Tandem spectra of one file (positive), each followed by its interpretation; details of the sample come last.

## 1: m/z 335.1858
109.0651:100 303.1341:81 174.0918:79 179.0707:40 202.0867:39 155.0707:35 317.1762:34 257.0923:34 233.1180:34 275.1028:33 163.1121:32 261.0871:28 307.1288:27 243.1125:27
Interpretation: Mass differences fit H2O to 317.1762. Small ions: 163.1121 C11H15O+, 155.0707 C8H11O3+, 109.0651 C7H9O+. tR 5.2 min.

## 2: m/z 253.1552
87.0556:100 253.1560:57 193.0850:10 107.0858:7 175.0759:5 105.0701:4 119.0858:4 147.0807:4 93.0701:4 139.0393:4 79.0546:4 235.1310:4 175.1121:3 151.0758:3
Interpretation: Ion formula probably C13H21N2O3+. (p = 0.85). tR 5.0 min.
Peaks: 253.1560 C13H21N2O3+ (precursor) | 175.0759 C11H11O2+ | 147.0807 C10H11O+ | 139.0393 C7H7O3+ | 119.0858 C9H11+ | 107.0858 C8H11+ | 105.0701 C8H9+ | 93.0701 C7H9+ | 87.0556 C3H7N2O+

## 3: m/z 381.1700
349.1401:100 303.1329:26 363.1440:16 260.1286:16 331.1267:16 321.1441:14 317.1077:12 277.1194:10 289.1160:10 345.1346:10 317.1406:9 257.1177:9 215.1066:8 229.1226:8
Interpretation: No confident match or formula. tR 5.3 min.

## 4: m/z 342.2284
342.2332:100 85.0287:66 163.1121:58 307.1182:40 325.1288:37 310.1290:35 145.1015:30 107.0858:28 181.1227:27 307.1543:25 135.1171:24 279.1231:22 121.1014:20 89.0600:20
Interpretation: Small ions: 163.1121 C11H15O+, 135.1171 C10H15+, 121.1014 C9H13+, 107.0858 C8H11+, 89.0600 C4H9O2+, 85.0287 C4H5O2+. Possible markers: 89.0600 (polyethylene glycol unit). tR 5.1 min.

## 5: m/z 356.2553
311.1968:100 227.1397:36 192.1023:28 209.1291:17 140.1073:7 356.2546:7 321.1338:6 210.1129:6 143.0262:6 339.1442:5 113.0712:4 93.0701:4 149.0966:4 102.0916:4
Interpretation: Candidate ion formulas, none certain: C18H34N3O4+, score 0.41. Mass differences fit C2H7N to 311.1968. Small ions: 140.1073 C8H14NO+. tR 5.2 min.

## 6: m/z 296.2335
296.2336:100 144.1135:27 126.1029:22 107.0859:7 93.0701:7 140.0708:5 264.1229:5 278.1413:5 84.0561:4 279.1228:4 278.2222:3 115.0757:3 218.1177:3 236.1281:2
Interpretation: Candidate ion formulas, none certain: C16H30N3O2+, score 0.78. Assuming C16H30N3O2+: peaks explained: 144.1135 C6H14N3O+, 140.0708 C7H10NO2+, 126.1029 C6H12N3+, 115.0757 C6H11O2+, 107.0859 C8H11+, 93.0701 C7H9+, 84.0561 C3H6N3+. Mass differences fit H2O to 278.2222. tR 5.2 min.

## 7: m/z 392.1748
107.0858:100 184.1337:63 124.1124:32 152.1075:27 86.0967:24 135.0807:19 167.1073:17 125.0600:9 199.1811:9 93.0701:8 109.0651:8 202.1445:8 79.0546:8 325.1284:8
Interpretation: Candidate ion formulas, none certain: C17H30NO7S+, score 0.58. Assuming C17H30NO7S+: assigned ions: 202.1445 C10H20NO3+, 184.1337 C10H18NO2+, 167.1073 C10H15O2+, 152.1075 C9H14NO+, 135.0807 C9H11O+, 125.0600 C7H9O2+, 124.1124 C8H14N+, 109.0651 C7H9O+, 107.0858 C8H11+, 93.0701 C7H9+, 86.0967 C5H12N+, 79.0546 C6H7+. tR 5.4 min.

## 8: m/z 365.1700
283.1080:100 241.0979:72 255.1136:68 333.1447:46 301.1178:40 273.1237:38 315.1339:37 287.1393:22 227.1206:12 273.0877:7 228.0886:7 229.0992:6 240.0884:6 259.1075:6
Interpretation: Ion C18H25N2O6+, likely [M+H]+ of C18H24N2O6; structure open. (p = 0.82). tR 5.3 min.
Peaks: 333.1447 C17H21N2O5+ | 315.1339 C17H19N2O4+ | 287.1393 C16H19N2O3+ | 283.1080 C16H15N2O3+ | 273.1237 C15H17N2O3+ | 259.1075 C14H15N2O3+ | 255.1136 C15H15N2O2+

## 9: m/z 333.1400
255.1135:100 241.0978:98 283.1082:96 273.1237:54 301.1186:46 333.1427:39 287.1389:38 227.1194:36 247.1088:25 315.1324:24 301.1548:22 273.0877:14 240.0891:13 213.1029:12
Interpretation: No confident match or formula. tR 5.3 min.

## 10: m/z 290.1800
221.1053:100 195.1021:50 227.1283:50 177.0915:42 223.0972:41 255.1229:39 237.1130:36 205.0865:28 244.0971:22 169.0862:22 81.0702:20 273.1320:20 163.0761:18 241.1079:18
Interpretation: Small ions: 81.0702 C6H9+. tR 5.0 min.

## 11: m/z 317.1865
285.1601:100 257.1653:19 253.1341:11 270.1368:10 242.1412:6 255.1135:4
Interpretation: Tentatively Amquinate, CCCc1cc2c(O)c(C(=O)OC)cnc2cc1N(CC)CC or a related isomer (C18H24N2O3, [M+H]+). (p = 0.52). tR 5.2 min.
Peaks: 285.1601 C17H21N2O2+ | 257.1653 C16H21N2O+ | 253.1341 C16H17N2O+
Chance of each structure for C18H24N2O3 [M+H]+: Amquinate, CCCc1cc2c(O)c(C(=O)OC)cnc2cc1N(CC)CC 0.19 | CCC1=C(C)C(=O)NC1=Cc1[nH]c(C)c(C)c1CCC(=O)OC 0.08 | other 0.73

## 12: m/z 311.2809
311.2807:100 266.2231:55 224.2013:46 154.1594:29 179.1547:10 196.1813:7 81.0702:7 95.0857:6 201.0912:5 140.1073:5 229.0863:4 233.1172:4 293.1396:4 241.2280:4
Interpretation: Candidate ion formulas, none certain: C17H35N4O+, score 0.20. Mass differences fit C2H7N to 266.2231. Small ions: 154.1594 C10H20N+, 140.1073 C8H14NO+, 95.0857 C7H11+, 81.0702 C6H9+. tR 5.3 min.

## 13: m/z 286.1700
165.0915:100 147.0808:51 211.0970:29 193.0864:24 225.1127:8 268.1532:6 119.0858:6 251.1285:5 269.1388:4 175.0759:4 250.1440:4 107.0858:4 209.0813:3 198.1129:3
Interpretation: Small ions: 119.0858 C9H11+. tR 5.0 min.

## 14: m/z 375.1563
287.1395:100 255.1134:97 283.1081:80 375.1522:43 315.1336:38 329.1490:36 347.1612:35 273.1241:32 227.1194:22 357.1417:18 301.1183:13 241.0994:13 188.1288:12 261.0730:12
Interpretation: Ion C19H23N2O6+, likely [M+H]+ of C19H22N2O6; structure open. (p = 0.89). tR 5.4 min.
Peaks: 375.1522 C19H23N2O6+ (precursor) | 347.1612 C18H23N2O5+ | 315.1336 C17H19N2O4+ | 301.1183 C16H17N2O4+ | 287.1395 C16H19N2O3+ | 283.1081 C16H15N2O3+ | 273.1241 C15H17N2O3+ | 255.1134 C15H15N2O2+ | 188.1288 C9H18NO3+
Chance of each structure for C19H22N2O6 [M+H]+: COC(=O)CCc1c(C=O)[nH]c(C=C2NC(=O)C(CCC(=O)O)=C2C)c1C (in silico) 0.08 | Cc1c(C=O)[nH]c(Cc2[nH]c(C=O)c(C)c2CCC(=O)O)c1CCC(=O)O 0.04 | COC(=O)CCc1c(C=C2NC(=O)C(C)=C2CCC(=O)O)[nH]c(C=O)c1C (in silico) 0.03 | COC(=O)CCC1=C(C)C(=O)NC1=Cc1[nH]c(C=O)c(C)c1CCC(=O)O (in silico) 0.03 | other 0.82

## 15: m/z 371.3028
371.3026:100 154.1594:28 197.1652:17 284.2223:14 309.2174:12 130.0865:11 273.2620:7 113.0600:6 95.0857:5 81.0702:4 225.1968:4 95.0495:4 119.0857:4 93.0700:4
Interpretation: Candidate ion formulas, none certain: C19H39N4O3+, score 0.26. Small ions: 154.1594 C10H20N+, 130.0865 C6H12NO2+, 119.0857 C9H11+, 113.0600 C6H9O2+, 95.0857 C7H11+, 95.0495 C6H7O+, 93.0700 C7H9+, 81.0702 C6H9+. tR 5.4 min.

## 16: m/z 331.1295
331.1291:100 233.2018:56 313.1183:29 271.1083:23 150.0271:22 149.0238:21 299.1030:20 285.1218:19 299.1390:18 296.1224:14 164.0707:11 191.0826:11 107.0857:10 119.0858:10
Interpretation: Mass differences fit H2O to 313.1183, CH4O to 299.1030, C2H4O2 to 271.1083. Small ions: 119.0858 C9H11+, 107.0857 C8H11+. tR 5.1 min.

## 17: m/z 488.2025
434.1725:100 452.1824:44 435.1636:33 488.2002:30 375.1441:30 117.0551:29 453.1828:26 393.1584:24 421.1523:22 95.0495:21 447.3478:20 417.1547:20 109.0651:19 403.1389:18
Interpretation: Mass differences fit 2 H2O to 452.1824. Small ions: 117.0551 C5H9O3+, 109.0651 C7H9O+, 95.0495 C6H7O+. tR 5.4 min.

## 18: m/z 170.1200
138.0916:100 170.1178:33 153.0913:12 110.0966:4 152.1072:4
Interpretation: Ion C9H16NO2+, likely [M+H]+ of C9H15NO2; structure open. (p = 0.83). tR 5.1 min.
Peaks: 170.1178 C9H16NO2+ (precursor) | 153.0913 C9H13O2+ | 138.0916 C8H12NO+ | 110.0966 C7H12N+

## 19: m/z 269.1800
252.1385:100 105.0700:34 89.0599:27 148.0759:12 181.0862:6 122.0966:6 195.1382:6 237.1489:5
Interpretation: Small ions: 122.0966 C8H12N+, 105.0700 C8H9+. tR 5.2 min.

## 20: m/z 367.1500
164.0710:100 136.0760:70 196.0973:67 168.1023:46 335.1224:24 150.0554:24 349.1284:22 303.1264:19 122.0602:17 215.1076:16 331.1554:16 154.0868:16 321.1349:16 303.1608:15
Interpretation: Ion formula probably C17H23N2O7+. This ion alone may not settle the call. (p = 0.59). tR 5.0 min.
Peaks: 215.1076 C14H15O2+ | 196.0973 C10H14NO3+ | 168.1023 C9H14NO2+ | 164.0710 C9H10NO2+ | 154.0868 C8H12NO2+ | 150.0554 C8H8NO2+ | 136.0760 C8H10NO+ | 122.0602 C7H8NO+

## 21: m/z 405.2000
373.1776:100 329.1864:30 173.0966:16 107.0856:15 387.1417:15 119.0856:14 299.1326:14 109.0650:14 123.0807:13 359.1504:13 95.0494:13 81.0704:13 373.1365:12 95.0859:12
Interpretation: Small ions: 123.0807 C8H11O+, 119.0856 C9H11+, 109.0650 C7H9O+, 107.0856 C8H11+, 95.0859 C7H11+, 95.0494 C6H7O+, 81.0704 C6H9+. tR 5.5 min.

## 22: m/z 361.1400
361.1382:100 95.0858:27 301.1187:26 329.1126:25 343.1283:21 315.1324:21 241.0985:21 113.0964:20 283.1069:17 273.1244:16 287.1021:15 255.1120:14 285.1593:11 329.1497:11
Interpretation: Ion C18H21N2O6+, likely [M+H]+ of C18H20N2O6; structure open. This scan alone may not settle the call. (p = 0.72). tR 5.0 min.
Peaks: 361.1382 C18H21N2O6+ (precursor) | 301.1187 C16H17N2O4+ | 273.1244 C15H17N2O3+ | 241.0985 C14H13N2O2+ | 113.0964 C7H13O+ | 95.0858 C7H11+

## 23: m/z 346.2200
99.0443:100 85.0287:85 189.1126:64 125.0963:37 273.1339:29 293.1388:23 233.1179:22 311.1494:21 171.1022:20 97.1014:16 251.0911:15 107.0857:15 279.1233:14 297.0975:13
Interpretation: Small ions: 125.0963 C8H13O+, 107.0857 C8H11+, 99.0443 C5H7O2+, 97.1014 C7H13+, 85.0287 C4H5O2+. tR 5.5 min.

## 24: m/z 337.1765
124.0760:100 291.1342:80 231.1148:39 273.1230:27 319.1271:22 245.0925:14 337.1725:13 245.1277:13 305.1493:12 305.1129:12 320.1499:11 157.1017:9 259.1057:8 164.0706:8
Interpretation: Ion formula probably C17H25N2O5+. (p = 0.64). tR 4.9 min.
Peaks: 337.1725 C17H25N2O5+ (precursor) | 320.1499 C17H22NO5+ | 305.1493 C16H21N2O4+ | 291.1342 C15H19N2O4+ | 273.1230 C15H17N2O3+ | 164.0706 C9H10NO2+ | 157.1017 C12H13+ | 124.0760 C7H10NO+
Chance of each structure for C17H24N2O5 [M+H]+: CCOCCN1C(=O)COCC1C(O)c1ccc(NC(C)=O)cc1 0.45 | other 0.55

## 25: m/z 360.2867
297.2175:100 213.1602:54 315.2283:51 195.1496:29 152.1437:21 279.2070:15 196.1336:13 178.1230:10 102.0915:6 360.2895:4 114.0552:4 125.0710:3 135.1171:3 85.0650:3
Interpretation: Ion formula probably C18H38N3O4+. (p = 0.81). tR 4.8 min.
Peaks: 360.2895 C18H38N3O4+ (precursor) | 315.2283 C16H31N2O4+ | 297.2175 C16H29N2O3+ | 279.2070 C16H27N2O2+ | 213.1602 C11H21N2O2+ | 196.1336 C11H18NO2+ | 195.1496 C11H19N2O+ | 178.1230 C11H16NO+ | 152.1437 C10H18N+ | 114.0552 C5H8NO2+ | 102.0915 C5H12NO+

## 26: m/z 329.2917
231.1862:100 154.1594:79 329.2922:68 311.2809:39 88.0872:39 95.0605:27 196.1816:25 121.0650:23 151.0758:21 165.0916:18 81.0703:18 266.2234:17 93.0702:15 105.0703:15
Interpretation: Candidate ion formulas, none certain: C17H37N4O2+, score 0.89. The first would be C17H36N4O2 as [M+H]+. Assuming C17H37N4O2+: fragments: 311.2809 C17H35N4O+, 266.2234 C15H28N3O+, 196.1816 C11H22N3+, 165.0916 C10H13O2+, 154.1594 C10H20N+, 151.0758 C9H11O2+, 121.0650 C8H9O+, 105.0703 C8H9+, 95.0605 C5H7N2+, 93.0702 C7H9+, 88.0872 C3H10N3+, 81.0703 C6H9+. Mass differences fit H2O to 311.2809. tR 5.0 min.

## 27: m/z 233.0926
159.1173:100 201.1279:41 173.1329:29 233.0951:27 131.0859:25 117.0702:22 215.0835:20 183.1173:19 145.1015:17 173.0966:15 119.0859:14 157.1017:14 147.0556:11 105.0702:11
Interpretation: Ion formula probably C12H13N2O3+. This scan alone may not settle the call. tR 5.4 min.

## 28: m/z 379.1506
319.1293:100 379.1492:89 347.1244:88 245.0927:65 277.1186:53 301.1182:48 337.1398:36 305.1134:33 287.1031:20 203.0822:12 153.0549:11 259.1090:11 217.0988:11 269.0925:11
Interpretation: Ion C18H23N2O7+, likely [M+H]+ of C18H22N2O7; structure open. (p = 0.87). tR 5.2 min.
Peaks: 379.1492 C18H23N2O7+ (precursor) | 347.1244 C17H19N2O6+ | 337.1398 C16H21N2O6+ | 319.1293 C16H19N2O5+ | 305.1134 C15H17N2O5+ | 301.1182 C16H17N2O4+ | 287.1031 C15H15N2O4+ | 277.1186 C14H17N2O4+ | 269.0925 C15H13N2O3+ | 259.1090 C14H15N2O3+ | 245.0927 C13H13N2O3+ | 203.0822 C11H11N2O2+ | 153.0549 C8H9O3+

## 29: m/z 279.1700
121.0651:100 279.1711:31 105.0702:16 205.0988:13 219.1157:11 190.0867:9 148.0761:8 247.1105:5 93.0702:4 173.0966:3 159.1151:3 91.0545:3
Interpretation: Small ions: 121.0651 C8H9O+, 105.0702 C8H9+. tR 5.5 min.

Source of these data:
Source given for the study: environmental samples
Mass spectrometer: Q Exactive
Setting: coral reef, Moorea
Material: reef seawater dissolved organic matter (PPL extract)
Extract: solid-phase extraction (PPL)
Title: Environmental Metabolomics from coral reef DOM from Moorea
